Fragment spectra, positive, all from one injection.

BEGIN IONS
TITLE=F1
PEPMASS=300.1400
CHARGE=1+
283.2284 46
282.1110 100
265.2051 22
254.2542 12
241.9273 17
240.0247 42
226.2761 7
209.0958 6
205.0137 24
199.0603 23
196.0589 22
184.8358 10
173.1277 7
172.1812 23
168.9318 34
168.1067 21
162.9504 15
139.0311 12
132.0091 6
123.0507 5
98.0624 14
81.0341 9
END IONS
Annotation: Fragments with one fitting formula: 81.0341 C5H5O+. No formula scored well. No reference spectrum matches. Eluted at 29.0 min.

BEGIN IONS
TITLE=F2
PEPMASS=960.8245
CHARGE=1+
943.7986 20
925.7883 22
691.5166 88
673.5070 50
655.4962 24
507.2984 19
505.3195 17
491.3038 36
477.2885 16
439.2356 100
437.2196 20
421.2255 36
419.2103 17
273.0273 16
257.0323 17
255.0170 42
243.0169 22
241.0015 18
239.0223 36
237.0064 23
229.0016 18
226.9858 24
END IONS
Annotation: Neutral losses: NH3 to 943.7986, H2O + NH3 to 925.7883. No formula scored well. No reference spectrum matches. Eluted at 29.1 min.

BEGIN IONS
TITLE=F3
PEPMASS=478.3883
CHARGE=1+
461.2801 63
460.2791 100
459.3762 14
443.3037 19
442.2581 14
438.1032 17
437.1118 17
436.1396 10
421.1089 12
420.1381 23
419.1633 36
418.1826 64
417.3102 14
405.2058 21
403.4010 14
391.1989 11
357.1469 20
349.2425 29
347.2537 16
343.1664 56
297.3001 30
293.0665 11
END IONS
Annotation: Tentative composition C29H52NO4+. A better scan would help confirm this. Much of the strong signal is not assigned to this ion. Eluted at 29.1 min.

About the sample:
Mass spectrometer: LTQ Velos ETD
Sample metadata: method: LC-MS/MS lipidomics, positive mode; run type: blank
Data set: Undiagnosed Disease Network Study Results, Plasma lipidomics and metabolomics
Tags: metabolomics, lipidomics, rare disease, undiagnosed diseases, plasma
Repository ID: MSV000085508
